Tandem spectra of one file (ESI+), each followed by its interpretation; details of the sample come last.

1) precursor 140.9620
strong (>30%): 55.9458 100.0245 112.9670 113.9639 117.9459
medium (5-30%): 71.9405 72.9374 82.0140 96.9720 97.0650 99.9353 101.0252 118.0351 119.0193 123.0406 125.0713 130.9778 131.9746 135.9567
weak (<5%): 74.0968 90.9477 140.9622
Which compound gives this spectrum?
Probably not a sample metabolite as such: iron adduct ion, FeC2H3N3O+. It comes off at 0.2 min.

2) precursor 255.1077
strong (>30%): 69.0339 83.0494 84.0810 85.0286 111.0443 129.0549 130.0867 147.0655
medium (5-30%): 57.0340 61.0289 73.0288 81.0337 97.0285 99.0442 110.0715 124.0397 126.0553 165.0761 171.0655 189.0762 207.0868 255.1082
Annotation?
Small ions: 165.0761 C6H13O5+, 147.0655 C6H11O4+, 130.0867 C6H12NO2+, 126.0553 C6H8NO2+, 124.0397 C6H6NO2+, 110.0715 C5H8N3+, 84.0810 C5H10N+, 73.0288 C3H5O2+, 61.0289 C2H5O2+, 57.0340 C3H5O+. Formula: undetermined. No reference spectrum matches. It comes off at 0.3 min.

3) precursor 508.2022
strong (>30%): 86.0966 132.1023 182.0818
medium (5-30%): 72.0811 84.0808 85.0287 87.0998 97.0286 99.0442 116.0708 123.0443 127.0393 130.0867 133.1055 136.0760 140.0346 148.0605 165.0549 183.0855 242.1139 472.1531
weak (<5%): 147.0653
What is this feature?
Ranked ion formulas (unconfirmed): C21H34NO13+ (score 0.83, explains 83%). Assuming C21H34NO13+: main product ions: 182.0818 C9H12NO3+, 165.0549 C9H9O3+, 147.0653 C6H11O4+, 127.0393 C6H7O3+, 123.0443 C7H7O2+, 99.0442 C5H7O2+, 97.0286 C5H5O2+, 85.0287 C4H5O2+. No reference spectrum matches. It comes off at 0.4 min.

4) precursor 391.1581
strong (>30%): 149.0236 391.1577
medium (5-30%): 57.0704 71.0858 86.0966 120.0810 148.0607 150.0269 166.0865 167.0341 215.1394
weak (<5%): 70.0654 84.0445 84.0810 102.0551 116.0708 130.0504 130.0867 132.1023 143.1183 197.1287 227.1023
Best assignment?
Small ions: 148.0607 C5H10NO4+, 130.0504 C5H8NO3+, 120.0810 C8H10N+, 116.0708 C5H10NO2+, 102.0551 C4H8NO2+, 86.0966 C5H12N+, 84.0810 C5H10N+, 84.0445 C4H6NO+, 71.0858 C5H11+, 57.0704 C4H9+. Formula: undetermined. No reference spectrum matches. It comes off at 0.6 min.

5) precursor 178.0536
strong (>30%): 60.0448 [C2H6NO+ (C4H6O2S lost)] 72.0447 [C3H6NO+ (C3H6O2S lost)] 73.0287 [C3H5O2+ (C3H7NOS lost)] 81.0337 [C5H5O+ (CH7NO2S lost)] 89.0056 [C3H5OS+ (C3H7NO2 lost)] 118.0323 [C4H8NOS+ (C2H4O2 lost)] 119.0494 136.0760
medium (5-30%): 58.0656 [C3H8N+ (C3H4O3S lost)] 85.0286 [C4H5O2+ (C2H7NOS lost)] 87.0442 [C4H7O2+ (C2H5NOS lost)] 89.0598 [C4H9O2+ (C2H3NOS lost)] 91.0542 96.0807 [C6H10N+ (H2O3S lost)] 99.0442 [C5H7O2+ (CH5NOS lost)] 114.0916 [C6H12NO+ (O2S lost)] 119.0163 [C4H7O2S+ (C2H5NO lost)] 132.0811 134.0967 143.0528 147.0442 172.9525
What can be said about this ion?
Ion C6H12NO3S+, likely [M+H]+ of C6H11NO3S; structure open. It comes off at 0.6 min.
Structure candidates for C6H11NO3S [M+H]+, most likely first: 3-(acetamidomethylsulfanyl)propanoic acid, CC(=O)NCSCCC(=O)O (0.26); other (0.74)

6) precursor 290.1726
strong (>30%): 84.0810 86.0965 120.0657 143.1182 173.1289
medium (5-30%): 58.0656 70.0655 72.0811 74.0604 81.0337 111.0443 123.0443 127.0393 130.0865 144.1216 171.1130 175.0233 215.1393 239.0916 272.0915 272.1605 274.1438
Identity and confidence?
Small ions: 173.1289 C8H17N2O2+, 171.1130 C8H15N2O2+, 143.1182 C7H15N2O+, 130.0865 C6H12NO2+, 127.0393 C6H7O3+, 123.0443 C7H7O2+, 120.0657 C4H10NO3+, 111.0443 C6H7O2+, 86.0965 C5H12N+, 84.0810 C5H10N+, 81.0337 C5H5O+, 74.0604 C3H8NO+, 72.0811 C4H10N+, 70.0655 C4H8N+, 58.0656 C3H8N+. Formula: undetermined. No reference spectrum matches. It comes off at 0.6 min.

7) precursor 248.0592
strong (>30%): 56.0500 [C3H6N+ (C6H8O5S lost)] 104.0530 [C4H10NS+ (C5H4O5 lost)] 116.0708 [C5H10NO2+ (C4H4O3S lost)] 184.0431 [C8H10NO2S+ (CH2O2 + H2O lost)]
medium (5-30%): 61.0111 [C2H5S+ (C7H9NO5 lost)] 70.0655 [C4H8N+ (C5H6O5S lost)] 71.0494 [C4H7O+ (C5H7NO4S lost)] 72.0810 [C4H10N+ (C5H4O5S lost)] 81.0337 [C5H5O+ (C4H9NO4S lost)] 86.0965 [C5H12N+ (C4H2O5S lost)] 107.0858 [C8H11+ (CH3NO5S lost)] 117.0742 125.0964 [C8H13O+ (CHNO4S lost)] 132.1022 [C6H14NO2+ (C3O3S lost)] 134.0815 [C5H12NO3+ (C4H2O2S lost)] 184.0975 [C9H14NO3+ (O2S lost)] 185.0812 [C9H13O4+ (HNOS lost)] 199.1084 201.1240 213.0760 230.0485 [C9H12NO4S+ (H2O lost)] 230.1390
What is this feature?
Ion C9H14NO5S+, likely [M+H]+ of C9H13NO5S; structure open. Class: Carboxylic acids and derivatives. It comes off at 0.7 min.
Structure candidates for C9H13NO5S [M+H]+, most likely first: CSCCC(NC(=O)C=CC(=O)O)C(=O)O (0.33); C=C(C(=O)O)C(=O)NC(CCSC)C(=O)O (in silico) (0.04); other (0.63)

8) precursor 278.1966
strong (>30%): 116.0709 [C5H10NO2+ (C8H18O3 lost)] 136.0760 [C8H10NO+ (C5H18O4 lost)]
medium (5-30%): 70.0656 [C4H8N+] 81.0338 [C5H5O+ (C8H23NO4 lost)] 83.0492 [C5H7O+ (C8H21NO4 lost)] 84.0811 [C5H10N+ (C8H18O5 lost)] 107.0733 111.0442 [C6H7O2+ (C7H21NO3 lost)] 111.0809 [C7H11O+ (C6H17NO4 lost)] 118.0867 [C5H12NO2+ (C8H16O3 lost)] 119.0496 [C8H7O+ (C5H21NO4 lost)] 127.0395 [C6H7O3+ (C7H21NO2 lost)] 130.0868 [C6H12NO2+ (C7H16O3 lost)] 149.0237 150.0917 [C9H12NO+ (C4H16O4 lost)] 164.0713 197.1174 [C11H17O3+ (C2H11NO2 lost)] 216.1024 225.1124 233.1657 243.1239 261.1245
Annotation?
Tentative composition C13H28NO5+. It comes off at 0.9 min.

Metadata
Sample origin: Homo sapiens
Mass spectrometer: Q Exactive
Study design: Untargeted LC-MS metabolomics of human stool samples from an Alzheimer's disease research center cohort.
Material: stool
Dataset: U19 Stanford ADRC Samples
